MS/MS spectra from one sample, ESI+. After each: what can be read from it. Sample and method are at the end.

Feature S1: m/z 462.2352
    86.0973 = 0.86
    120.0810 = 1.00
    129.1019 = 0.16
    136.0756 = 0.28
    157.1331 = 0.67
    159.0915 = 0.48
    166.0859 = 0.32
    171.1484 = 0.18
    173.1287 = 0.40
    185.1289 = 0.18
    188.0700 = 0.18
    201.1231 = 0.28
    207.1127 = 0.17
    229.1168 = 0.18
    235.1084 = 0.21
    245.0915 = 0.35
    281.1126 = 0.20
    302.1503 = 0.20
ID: Low-mass fragments fit 173.1287 C8H17N2O2+, 159.0915 C10H11N2+, 136.0756 C8H10NO+. Retention time: 246 s.

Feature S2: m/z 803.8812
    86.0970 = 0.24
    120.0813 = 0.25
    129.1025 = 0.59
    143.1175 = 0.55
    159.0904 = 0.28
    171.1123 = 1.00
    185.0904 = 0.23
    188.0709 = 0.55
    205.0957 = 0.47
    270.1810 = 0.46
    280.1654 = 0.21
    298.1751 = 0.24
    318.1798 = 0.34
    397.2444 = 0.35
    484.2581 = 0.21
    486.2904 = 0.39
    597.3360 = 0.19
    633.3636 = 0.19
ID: Low-mass fragments fit 86.0970 C5H12N+. Retention time: 270 s.

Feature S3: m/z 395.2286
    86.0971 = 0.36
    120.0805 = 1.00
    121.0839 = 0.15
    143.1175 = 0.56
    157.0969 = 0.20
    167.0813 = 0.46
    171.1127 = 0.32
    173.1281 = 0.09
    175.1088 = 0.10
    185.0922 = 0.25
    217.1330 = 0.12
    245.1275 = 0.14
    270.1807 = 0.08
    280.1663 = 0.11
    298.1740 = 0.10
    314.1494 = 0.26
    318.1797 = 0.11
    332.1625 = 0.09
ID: Tentative formulas, best first: C19H31N4O5+ (78% of fragment height). Low-mass fragments fit 86.0971 C5H12N+. Retention time: 260 s.

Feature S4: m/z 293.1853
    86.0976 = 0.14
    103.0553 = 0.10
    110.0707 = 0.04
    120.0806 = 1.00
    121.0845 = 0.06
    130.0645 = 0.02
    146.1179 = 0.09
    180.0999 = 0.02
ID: Tentative formulas, best first: C16H25N2O3+ (43% of fragment height). Low-mass fragments fit 146.1179 C7H16NO2+. Retention time: 264 s.

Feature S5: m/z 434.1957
    76.0224 = 0.06 = C2H6NS+
    84.0451 = 0.07 = C4H6NO+
    86.0976 = 0.20
    120.0805 = 0.24
    127.1113 = 0.17 = C8H15O+
    129.0650 = 0.05
    129.1022 = 0.15
    136.0757 = 0.05 = C8H10NO+
    143.1162 = 0.07
    144.0119 = 0.09 = C5H6NO2S+
    159.0840 = 1.00 = C8H15OS+
    160.0869 = 0.08
    162.0212 = 0.18
    179.0477 = 0.16
    184.0724 = 0.07 = C7H10N3O3+
    201.1234 = 0.06 = C9H17N2O3+
    202.1253 = 0.11 = C10H20NOS+
    287.1406 = 0.20
ID: Ion C18H32N3O7S+, likely [M+H]+ of C18H31N3O7S; structure open. This scan alone may not settle the call. Estimated probability 0.89. Retention time: 260 s.
Candidates for C18H31N3O7S [M+H]+, with the chance of each: CSCCC(NC(C)=O)C(=O)NC(CCC(=O)O)C(=O)NC(CC(C)C)C(=O)O (in silico) (0.14); CCC(C)C(NC(=O)C(CCC(=O)O)NC(=O)C(CCSC)NC(C)=O)C(=O)O (in silico) (0.03); something else (0.83)

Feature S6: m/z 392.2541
    84.0455 = 0.05
    86.0973 = 0.57 = C5H12N+
    87.0997 = 0.05
    103.0573 = 0.05
    110.0717 = 0.13 = C5H8N3+
    120.0810 = 1.00
    121.0837 = 0.09
    129.1009 = 0.09
    130.0631 = 0.07
    136.0769 = 0.06
    147.1160 = 0.04
    159.0921 = 0.04
    166.0872 = 0.04 = C9H12NO2+
    184.0740 = 0.06
    188.0692 = 0.04
    199.1798 = 0.13 = C11H23N2O+
    233.1644 = 0.17 = C14H21N2O+
    279.1718 = 0.06 = C15H23N2O3+
ID: [M+H]+ of C21H33N3O4; a weak lead is Phe-Leu-Ile, CCC(C)C(NC(=O)C(CC(C)C)NC(=O)C(N)Cc1ccccc1)C(=O)O or something close to it. Estimated probability 0.52. Retention time: 265 s.

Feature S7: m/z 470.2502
    86.0971 = 0.09 = C5H12N+
    104.1073 = 0.26 = C5H14NO+
    120.0789 = 0.02
    125.0003 = 0.07 = C2H6O4P+
    129.1023 = 0.02
    166.0598 = 0.02
    184.0731 = 1.00 = C5H15NO4P+
    185.0755 = 0.09
    199.1789 = 0.03
    227.1740 = 0.03
    258.1105 = 0.02
    287.1843 = 0.03
    452.2425 = 0.06 = C20H39NO8P+ loss of H2O
    470.2496 = 0.14 = C20H41NO9P+ precursor
ID: Tentatively the lipid LPC 12:1;O2 (C20H40NO9P, [M+H]+). Estimated probability 0.55. Retention time: 273 s.

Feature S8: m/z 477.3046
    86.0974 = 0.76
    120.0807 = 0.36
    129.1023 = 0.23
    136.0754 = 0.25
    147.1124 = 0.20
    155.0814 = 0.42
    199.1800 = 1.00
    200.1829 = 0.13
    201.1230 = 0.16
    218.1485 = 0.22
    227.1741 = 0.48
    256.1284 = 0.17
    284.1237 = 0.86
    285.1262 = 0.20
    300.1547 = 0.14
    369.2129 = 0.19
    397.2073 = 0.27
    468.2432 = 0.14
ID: Low-mass fragments fit 155.0814 C7H11N2O2+, 147.1124 C6H15N2O2+. Retention time: 247 s.

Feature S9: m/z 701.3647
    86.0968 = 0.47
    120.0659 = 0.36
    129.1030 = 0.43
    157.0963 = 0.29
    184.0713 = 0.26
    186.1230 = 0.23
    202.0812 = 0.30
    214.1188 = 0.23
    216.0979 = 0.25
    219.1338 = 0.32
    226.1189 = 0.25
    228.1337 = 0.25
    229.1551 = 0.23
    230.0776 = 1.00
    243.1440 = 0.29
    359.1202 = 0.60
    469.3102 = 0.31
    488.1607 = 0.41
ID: Low-mass fragments fit 86.0968 C5H12N+. Retention time: 255 s.

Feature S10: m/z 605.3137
    86.0970 = 0.23 = C5H12N+
    120.0810 = 0.23
    129.1019 = 0.08
    136.0758 = 0.09 = C8H10NO+
    173.1280 = 1.00 = C8H17N2O2+
    185.1651 = 0.11 = C10H21N2O+
    200.1403 = 0.08 = C9H18N3O2+
    201.1222 = 0.25
    213.1585 = 0.10
    215.1396 = 0.14 = C10H19N2O3+
    229.1185 = 0.11 = C10H17N2O4+
    231.0997 = 0.08 = C10H11N6O+
    243.1348 = 0.11
    259.0937 = 0.10
    263.1388 = 0.09 = C14H19N2O3+
    277.1187 = 0.09 = C14H17N2O4+
    278.1538 = 0.11 = C19H20NO+
    505.2779 = 0.10
ID: Best ion formula, uncertain: C25H45N6O11+. The call may need more than this one scan. Estimated probability 0.57. Retention time: 260 s.

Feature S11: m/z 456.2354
    86.0974 = 0.19 = C5H12N+
    104.1073 = 0.21 = C5H14NO+
    110.0736 = 0.02
    120.0807 = 0.05
    124.9998 = 0.07 = C2H6O4P+
    136.0755 = 0.02
    159.0925 = 0.03
    183.1492 = 0.03
    184.0731 = 1.00 = C5H15NO4P+
    185.0764 = 0.06
    185.1647 = 0.06
    199.1793 = 0.05
    227.1754 = 0.03
    229.1520 = 0.05
    258.1115 = 0.03
    273.1675 = 0.03
    438.2216 = 0.05
    456.2339 = 0.13 = C19H39NO9P+ precursor
ID: Tentatively the lipid LPC 11:1;O2 (C19H38NO9P, [M+H]+). Estimated probability 0.73. Retention time: 263 s.

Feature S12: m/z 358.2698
    84.0829 = 0.05
    86.0974 = 1.00 = C5H12N+
    87.1001 = 0.09
    88.0232 = 0.03
    120.0804 = 0.18
    129.1035 = 0.07
    132.1021 = 0.07 = C6H14NO2+
    156.0820 = 0.05
    157.0972 = 0.06 = C7H13N2O2+
    167.0801 = 0.08
    184.0740 = 0.03
    185.0939 = 0.04
    187.1451 = 0.05 = C9H19N2O2+
    199.1804 = 0.35 = C11H23N2O+
    200.1832 = 0.05
    201.1048 = 0.23
    219.1509 = 0.04
    245.1858 = 0.12 = C12H25N2O3+
ID: Ion C18H36N3O4+, likely [M+H]+ of C18H35N3O4; structure open. This scan alone may not settle the call. Estimated probability 0.92. Retention time: 258 s.
Candidates for C18H35N3O4 [M+H]+, with the chance of each: Leu-leu-leu, CC(C)CC(N)C(=O)NC(CC(C)C)C(=O)NC(CC(C)C)C(=O)O (0.13); Ile-Ile-Ile, CCC(C)C(N)C(=O)NC(C(=O)NC(C(=O)O)C(C)CC)C(C)CC (0.03); something else (0.84)

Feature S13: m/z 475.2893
    86.0973 = 0.89 = C5H12N+
    116.0709 = 0.28 = C5H10NO2+
    120.0808 = 0.90
    129.1025 = 0.34
    136.0758 = 0.57 = C8H10NO+
    143.1179 = 0.51 = C7H15N2O+
    159.0924 = 0.39 = C10H11N2+
    169.0965 = 0.26 = C8H13N2O2+
    171.1125 = 0.27 = C8H15N2O2+
    185.1646 = 0.35 = C10H21N2O+
    188.0707 = 0.39 = C11H10NO2+
    201.1227 = 1.00 = C9H17N2O3+
    215.1389 = 0.21 = C10H19N2O3+
    217.1366 = 0.28
    229.1178 = 0.37 = C10H17N2O4+
    229.1548 = 0.73 = C11H21N2O3+
    245.1867 = 0.24 = C12H25N2O3+
    263.1380 = 0.69
ID: Best ion formula, uncertain: C25H39N4O5+. Estimated probability 0.68. Retention time: 259 s.

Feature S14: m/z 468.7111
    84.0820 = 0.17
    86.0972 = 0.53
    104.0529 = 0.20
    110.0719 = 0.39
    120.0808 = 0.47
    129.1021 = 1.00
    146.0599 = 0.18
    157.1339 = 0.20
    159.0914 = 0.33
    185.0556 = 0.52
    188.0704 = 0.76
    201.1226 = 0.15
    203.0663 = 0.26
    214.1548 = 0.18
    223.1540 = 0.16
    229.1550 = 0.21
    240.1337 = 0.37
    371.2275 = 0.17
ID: Low-mass fragments fit 159.0914 C10H11N2+, 157.1339 C8H17N2O+, 86.0972 C5H12N+. Retention time: 245 s.

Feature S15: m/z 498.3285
    86.0965 = 0.53 = C5H12N+
    102.0564 = 0.12
    110.0705 = 0.10 = C5H8N3+
    120.0805 = 0.50
    129.1027 = 0.23
    136.0770 = 0.20
    143.1183 = 0.25 = C7H15N2O+
    159.0904 = 0.23
    171.1130 = 0.16 = C8H15N2O2+
    173.1278 = 0.23 = C8H17N2O2+
    185.1651 = 0.15 = C10H21N2O+
    187.1452 = 0.23 = C9H19N2O2+
    197.1297 = 0.13 = C10H17N2O2+
    201.1244 = 0.16 = C9H17N2O3+
    213.1572 = 0.11
    215.1385 = 0.15 = C10H19N2O3+
    229.1550 = 1.00 = C11H21N2O3+
    256.1643 = 0.12
ID: Best ion formula, uncertain: C24H44N5O6+. Estimated probability 0.55. Retention time: 259 s.

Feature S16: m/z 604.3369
    86.0970 = 0.37 = C5H12N+
    104.0533 = 0.11 = C4H10NS+
    120.0806 = 0.18
    143.1173 = 0.14 = C7H15N2O+
    171.1131 = 0.12 = C8H15N2O2+
    173.1279 = 1.00 = C8H17N2O2+
    185.1645 = 0.57 = C10H21N2O+
    201.1231 = 0.31 = C9H17N2O3+
    213.1593 = 0.64 = C11H21N2O2+
    215.1383 = 0.20
    229.1182 = 0.14 = C10H17N2O4+
    233.0949 = 0.24
    243.1335 = 0.37 = C11H19N2O4+
    259.0930 = 0.11 = C10H15N2O6+
    261.0901 = 0.38
    278.1522 = 0.14
    342.2030 = 0.17 = C16H28N3O5+
    392.1848 = 0.15 = C16H30N3O6S+
ID: Ion C27H50N5O8S+, likely [M+H]+ of C27H49N5O8S; structure open. Estimated probability 0.79. Retention time: 258 s.

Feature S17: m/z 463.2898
    86.0968 = 0.65 = C5H12N+
    120.0815 = 1.00
    129.1006 = 0.12
    136.0734 = 0.08
    157.1328 = 0.58 = C8H17N2O+
    158.1371 = 0.08
    159.0904 = 0.27
    166.0861 = 0.18 = C9H12NO2+
    185.1272 = 0.37
    187.1431 = 0.09
    188.0709 = 0.28 = C11H10NO2+
    189.0848 = 0.09
    201.1234 = 0.12 = C9H17N2O3+
    205.0945 = 0.15
    229.1178 = 0.07 = C10H17N2O4+
    233.1648 = 0.20 = C14H21N2O+
    261.1549 = 0.07
    279.1707 = 0.18 = C15H23N2O3+
ID: Ion C24H39N4O5+, likely [M+H]+ of C24H38N4O5; structure open. Estimated probability 0.90. Retention time: 268 s.

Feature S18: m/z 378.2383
    84.0460 = 0.09
    86.0972 = 0.57 = C5H12N+
    104.0518 = 0.11
    116.0698 = 0.06 = C5H10NO2+
    120.0806 = 1.00
    121.0835 = 0.11
    129.1036 = 0.17
    132.0812 = 0.06 = C9H10N+
    136.0754 = 0.06 = C8H10NO+
    159.0919 = 0.12 = C10H11N2+
    166.0849 = 0.11
    172.1150 = 0.06
    173.1246 = 0.07
    185.1656 = 0.43 = C10H21N2O+
    201.1234 = 0.09 = C9H17N2O3+
    217.1370 = 0.06
    219.1497 = 0.15 = C13H19N2O+
    279.1704 = 0.08 = C15H23N2O3+ loss of C5H9NO
ID: [M+H]+ of C20H31N3O4; a weak lead is Val-Leu-Phe, CC(C)CC(NC(=O)C(N)C(C)C)C(=O)NC(Cc1ccccc1)C(=O)O or something close to it. Estimated probability 0.51. Retention time: 254 s.

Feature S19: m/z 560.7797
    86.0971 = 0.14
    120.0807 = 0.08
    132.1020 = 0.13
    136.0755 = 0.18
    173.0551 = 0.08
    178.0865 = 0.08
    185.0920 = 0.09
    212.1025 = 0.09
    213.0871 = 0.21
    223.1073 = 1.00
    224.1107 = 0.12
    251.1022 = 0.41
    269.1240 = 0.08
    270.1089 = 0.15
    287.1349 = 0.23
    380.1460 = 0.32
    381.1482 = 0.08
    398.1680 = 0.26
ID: Low-mass fragments fit 136.0755 C8H10NO+, 132.1020 C6H14NO2+, 86.0971 C5H12N+. Retention time: 255 s.

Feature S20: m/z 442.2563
    86.0971 = 0.12 = C5H12N+
    104.1075 = 0.21 = C5H14NO+
    110.0714 = 0.02
    120.0806 = 0.06
    125.0001 = 0.07 = C2H6O4P+
    129.1019 = 0.06
    184.0733 = 1.00 = C5H15NO4P+
    185.0768 = 0.07
    186.0785 = 0.02
    258.1083 = 0.02
    259.1897 = 0.03
    424.2443 = 0.03
    442.2570 = 0.12 = C19H41NO8P+ precursor
ID: Tentatively the lipid LPC 11:0;O (C19H40NO8P, [M+H]+). Estimated probability 0.61. Retention time: 266 s.

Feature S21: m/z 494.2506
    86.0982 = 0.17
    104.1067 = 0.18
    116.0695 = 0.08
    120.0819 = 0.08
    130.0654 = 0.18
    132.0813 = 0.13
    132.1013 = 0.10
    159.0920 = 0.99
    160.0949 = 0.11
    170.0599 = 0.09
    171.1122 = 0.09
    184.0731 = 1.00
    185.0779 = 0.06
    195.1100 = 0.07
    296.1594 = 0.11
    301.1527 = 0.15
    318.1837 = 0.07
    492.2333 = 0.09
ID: Low-mass fragments fit 159.0920 C10H11N2+, 132.0813 C9H10N+, 130.0654 C9H8N+, 104.1067 C5H14NO+. Retention time: 279 s.

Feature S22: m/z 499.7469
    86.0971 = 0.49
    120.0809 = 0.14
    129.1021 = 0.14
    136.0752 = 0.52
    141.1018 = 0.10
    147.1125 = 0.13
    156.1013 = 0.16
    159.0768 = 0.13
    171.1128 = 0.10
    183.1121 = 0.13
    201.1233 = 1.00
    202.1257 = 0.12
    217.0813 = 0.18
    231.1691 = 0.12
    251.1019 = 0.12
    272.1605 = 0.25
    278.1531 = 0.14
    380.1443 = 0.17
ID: Low-mass fragments fit 171.1128 C8H15N2O2+, 159.0768 C6H11N2O3+, 147.1125 C6H15N2O2+, 86.0971 C5H12N+. Retention time: 250 s.

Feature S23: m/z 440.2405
    84.0821 = 0.02
    86.0971 = 0.13 = C5H12N+
    104.1073 = 0.29 = C5H14NO+
    120.0814 = 0.04
    124.9995 = 0.07 = C2H6O4P+
    129.1024 = 0.05
    166.0613 = 0.03
    184.0732 = 1.00 = C5H15NO4P+
    185.0767 = 0.08
    257.1728 = 0.03
    258.1087 = 0.03
    422.2267 = 0.04
    437.2757 = 0.02
    440.2412 = 0.09 = C19H39NO8P+ precursor
ID: Tentatively the lipid PC 11:0 (C19H38NO8P, [M+H]+). Estimated probability 0.91. Retention time: 271 s.

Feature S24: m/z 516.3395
    86.0976 = 1.00
    120.0811 = 0.61
    129.1033 = 0.17
    132.1013 = 0.22 = C6H14NO2+
    143.1174 = 0.94 = C7H15N2O+
    159.0907 = 0.20
    169.1327 = 0.17
    171.1138 = 0.44 = C8H15N2O2+
    187.0866 = 0.17 = C11H11N2O+
    187.1435 = 0.43 = C9H19N2O2+
    197.1280 = 0.25 = C10H17N2O2+
    201.1214 = 0.16
    215.1390 = 0.75 = C10H19N2O3+
    233.1492 = 0.52 = C10H21N2O4+
    272.1741 = 0.44
    284.1934 = 0.21 = C9H26N5O5+
    300.1701 = 0.22
    328.2244 = 0.18 = C16H30N3O4+
ID: Ion C24H46N5O7+, likely [M+H]+ of C24H45N5O7; structure open. This scan alone may not settle the call. Estimated probability 0.89. Retention time: 263 s.

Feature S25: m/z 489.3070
    86.0975 = 0.61 = C5H12N+
    110.0703 = 0.12
    116.0713 = 0.13 = C5H10NO2+
    120.0808 = 0.52
    129.1029 = 0.13
    130.0648 = 0.14 = C9H8N+
    136.0750 = 0.13 = C8H10NO+
    159.0914 = 0.34 = C10H11N2+
    170.0604 = 0.10 = C11H8NO+
    199.1808 = 0.49 = C11H23N2O+
    217.1351 = 0.18
    227.1759 = 0.17 = C12H23N2O2+
    229.1544 = 0.54 = C11H21N2O3+
    233.1657 = 0.26 = C14H21N2O+
    261.1589 = 0.11
    263.1381 = 1.00
    264.1423 = 0.21
    272.1738 = 0.12
ID: Ion C26H41N4O5+, likely [M+H]+ of C26H40N4O5; structure open. Estimated probability 0.84. Retention time: 266 s.

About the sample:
Organism: Kyphosus cinerascens
Instrument: maXis
Study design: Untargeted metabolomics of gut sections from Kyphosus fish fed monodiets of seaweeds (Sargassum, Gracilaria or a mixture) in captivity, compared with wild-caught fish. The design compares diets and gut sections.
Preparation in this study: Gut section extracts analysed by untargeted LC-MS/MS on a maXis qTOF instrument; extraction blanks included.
Setting: wild-caught
Material: pyloric caeca
Treatment: wild diet
Data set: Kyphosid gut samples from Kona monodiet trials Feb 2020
